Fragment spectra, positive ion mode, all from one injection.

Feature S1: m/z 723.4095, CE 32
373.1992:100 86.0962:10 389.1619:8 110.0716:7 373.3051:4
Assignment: By mass alone: 110.0716 C5H8N3+, 86.0962 C5H12N+. Formula: undetermined. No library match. RT 10.3 min.

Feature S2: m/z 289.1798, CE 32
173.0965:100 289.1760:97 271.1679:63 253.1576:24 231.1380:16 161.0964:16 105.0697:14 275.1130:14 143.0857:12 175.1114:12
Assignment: By mass alone: 143.0857 C11H11+, 105.0697 C8H9+. Formula: undetermined. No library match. RT 10.3 min.

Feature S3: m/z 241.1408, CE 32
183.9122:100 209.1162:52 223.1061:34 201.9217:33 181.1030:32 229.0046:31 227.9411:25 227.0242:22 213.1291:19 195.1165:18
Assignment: Tentative composition C17H19O+. The selected precursor is its M+2 isotope peak. RT 10.3 min.

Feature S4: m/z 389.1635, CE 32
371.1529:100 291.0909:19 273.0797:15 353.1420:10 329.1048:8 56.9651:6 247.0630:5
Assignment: Likely metal adduct ion. (p = 0.52). RT 10.3 min.

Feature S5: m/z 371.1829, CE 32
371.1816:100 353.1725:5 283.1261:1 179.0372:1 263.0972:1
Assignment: Neutral losses: H2O to 353.1725. Tentative composition C20H28NaO5+. (p = 0.89). RT 10.4 min.

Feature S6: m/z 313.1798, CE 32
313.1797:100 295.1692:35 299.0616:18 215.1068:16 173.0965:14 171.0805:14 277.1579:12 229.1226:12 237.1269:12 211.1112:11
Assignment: Neutral losses: H2O to 295.1692, 2 H2O to 277.1579. Formula: undetermined. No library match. RT 10.4 min.

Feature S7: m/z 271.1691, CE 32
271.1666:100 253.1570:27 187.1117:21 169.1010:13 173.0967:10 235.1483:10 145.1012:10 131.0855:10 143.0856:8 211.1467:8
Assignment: Neutral losses: 2 H2O to 235.1483. By mass alone: 169.1010 C13H13+, 145.1012 C11H13+, 143.0856 C11H11+, 131.0855 C10H11+. Formula: undetermined. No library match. RT 10.4 min.

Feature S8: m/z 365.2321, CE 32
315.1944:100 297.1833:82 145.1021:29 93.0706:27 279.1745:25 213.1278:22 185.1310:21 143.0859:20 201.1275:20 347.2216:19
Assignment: Neutral losses: H2O to 347.2216. Ion formula C21H33O5+; adduct and structure open. (p = 0.99). RT 10.4 min.

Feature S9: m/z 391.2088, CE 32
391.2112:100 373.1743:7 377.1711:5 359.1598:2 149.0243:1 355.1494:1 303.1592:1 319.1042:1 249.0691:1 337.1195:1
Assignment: Tentative composition C20H32NaO6+. This scan alone may not settle the call. RT 10.4 min.

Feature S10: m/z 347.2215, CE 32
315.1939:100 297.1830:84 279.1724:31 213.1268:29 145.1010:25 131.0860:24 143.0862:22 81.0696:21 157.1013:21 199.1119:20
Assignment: Ion formula C21H31O4+; adduct and structure open. (p = 1.00). RT 10.4 min.

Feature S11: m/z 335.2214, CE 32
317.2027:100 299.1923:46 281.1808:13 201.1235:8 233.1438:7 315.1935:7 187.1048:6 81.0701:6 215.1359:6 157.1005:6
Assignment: Ion formula C20H31O4+; adduct and structure open. Much of the strong signal is not assigned to this ion. The spectrum may be mixed. RT 10.4 min.

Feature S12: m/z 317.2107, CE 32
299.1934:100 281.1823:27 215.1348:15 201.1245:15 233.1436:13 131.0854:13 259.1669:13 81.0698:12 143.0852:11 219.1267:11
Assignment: By mass alone: 143.0852 C11H11+, 131.0854 C10H11+, 81.0698 C6H9+. Formula: undetermined. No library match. The spectrum may be mixed. RT 10.4 min.

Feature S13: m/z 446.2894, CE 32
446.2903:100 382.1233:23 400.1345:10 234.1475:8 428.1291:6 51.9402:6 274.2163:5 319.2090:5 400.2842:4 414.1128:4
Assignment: Tentative composition C26H40NO5+. This scan alone may not settle the call. The spectrum may be mixed. RT 10.4 min.

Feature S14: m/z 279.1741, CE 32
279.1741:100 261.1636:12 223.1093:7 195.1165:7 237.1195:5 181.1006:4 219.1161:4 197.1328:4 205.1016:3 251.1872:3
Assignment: Neutral losses: H2O to 261.1636. A weak lead: FA 20:8, C20H24O2, [M+H-H2O]+. (p = 0.54). RT 10.4 min.

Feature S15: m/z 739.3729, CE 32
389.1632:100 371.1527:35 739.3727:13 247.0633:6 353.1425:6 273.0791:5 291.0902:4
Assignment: Formula candidates: C43H55N4O3S2+ (score 0.13, explains 100%). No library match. RT 10.4 min.

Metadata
Source: Homo sapiens
MS platform: Thermo Q Exactive HF-X Orbitrap
Study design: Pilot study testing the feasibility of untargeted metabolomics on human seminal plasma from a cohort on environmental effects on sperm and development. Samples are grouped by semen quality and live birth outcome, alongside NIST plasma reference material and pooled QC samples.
Clinical group: normal semen quality
Birth outcome: Not-live birth
Material: seminal plasma
This injection: seminal quality: NSQ
Dataset: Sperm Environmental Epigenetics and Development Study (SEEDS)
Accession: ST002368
